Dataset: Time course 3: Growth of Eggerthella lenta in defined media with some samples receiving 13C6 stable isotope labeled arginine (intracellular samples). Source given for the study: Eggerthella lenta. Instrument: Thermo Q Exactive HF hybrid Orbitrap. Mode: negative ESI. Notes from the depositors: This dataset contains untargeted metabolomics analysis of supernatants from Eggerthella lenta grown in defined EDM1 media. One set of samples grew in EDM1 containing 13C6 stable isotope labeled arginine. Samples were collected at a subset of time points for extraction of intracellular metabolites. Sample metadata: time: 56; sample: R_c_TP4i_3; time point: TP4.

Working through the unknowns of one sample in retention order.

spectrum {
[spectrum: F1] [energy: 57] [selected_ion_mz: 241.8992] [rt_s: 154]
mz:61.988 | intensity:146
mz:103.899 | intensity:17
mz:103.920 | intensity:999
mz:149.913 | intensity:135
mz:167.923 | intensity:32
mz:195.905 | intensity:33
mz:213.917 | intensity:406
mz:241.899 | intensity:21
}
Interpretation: Reads as inorganic or metal-containing ion.

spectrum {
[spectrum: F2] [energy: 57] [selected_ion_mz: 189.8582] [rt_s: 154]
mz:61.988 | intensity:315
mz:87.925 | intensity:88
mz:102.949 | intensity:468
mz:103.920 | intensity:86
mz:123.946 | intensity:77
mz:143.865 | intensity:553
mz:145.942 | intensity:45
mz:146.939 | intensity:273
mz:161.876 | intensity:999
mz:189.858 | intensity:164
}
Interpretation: Reads as inorganic or metal-containing ion.

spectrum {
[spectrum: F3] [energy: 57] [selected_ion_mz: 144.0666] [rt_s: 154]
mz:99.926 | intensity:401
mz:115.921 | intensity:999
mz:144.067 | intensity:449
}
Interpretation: The ion is C6H10NO3-. This scan alone may not settle the call.

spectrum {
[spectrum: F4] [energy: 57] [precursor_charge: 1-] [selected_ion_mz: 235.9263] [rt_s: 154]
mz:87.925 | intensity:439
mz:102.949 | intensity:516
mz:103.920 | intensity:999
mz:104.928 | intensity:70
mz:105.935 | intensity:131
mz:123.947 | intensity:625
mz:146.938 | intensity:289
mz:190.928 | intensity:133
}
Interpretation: Reads as inorganic or metal-containing ion.

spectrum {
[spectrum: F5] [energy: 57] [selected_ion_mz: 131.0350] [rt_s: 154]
mz:65.004 | intensity:100 | assignment:C4HO-
mz:85.066 | intensity:174
mz:87.045 | intensity:999 | assignment:C4H7O2-
mz:131.035 | intensity:142 | assignment:precursor
}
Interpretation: Likely formula C5H8O4 ([M-H]-, ion C5H7O4-). This scan alone may not settle the call.
Ranked candidates for C5H8O4 [M-H]-: 2-hydroxy-2-methyl-3-oxobutanoic acid, CC(=O)C(C)(O)C(=O)O, p=0.06; 5-hydroxy-3-oxopentanoic acid, O=C(O)CC(=O)CCO, p=0.05; Dimethylmalonic acid, CC(C)(C(=O)O)C(=O)O, p=0.05; something else, p=0.84

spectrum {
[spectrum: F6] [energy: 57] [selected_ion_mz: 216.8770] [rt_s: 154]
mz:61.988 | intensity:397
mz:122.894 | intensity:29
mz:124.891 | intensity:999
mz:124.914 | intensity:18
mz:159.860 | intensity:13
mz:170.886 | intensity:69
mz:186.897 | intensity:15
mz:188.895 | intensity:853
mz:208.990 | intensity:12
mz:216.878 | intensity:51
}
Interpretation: Reads as inorganic or metal-containing ion.

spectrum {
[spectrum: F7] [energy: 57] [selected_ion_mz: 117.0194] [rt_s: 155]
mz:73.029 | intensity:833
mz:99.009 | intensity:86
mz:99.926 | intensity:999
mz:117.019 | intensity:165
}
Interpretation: Likely Succinic acid, O=C(O)CCC(=O)O (C4H6O4, [M-H]-).

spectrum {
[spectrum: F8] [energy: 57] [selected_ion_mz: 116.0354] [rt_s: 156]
mz:62.083 | intensity:41
mz:64.021 | intensity:35
mz:70.030 | intensity:42 | assignment:C3H4NO-
mz:72.046 | intensity:222 | assignment:C3H6NO-
mz:73.030 | intensity:700 | assignment:C3H5O2-
mz:89.015 | intensity:149
mz:98.025 | intensity:439 | assignment:C4H4NO2-
mz:99.009 | intensity:96 | assignment:C4H3O3-
mz:99.926 | intensity:999
mz:116.035 | intensity:198 | assignment:precursor
}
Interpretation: The ion is C4H6NO3-. The spectrum may be mixed.
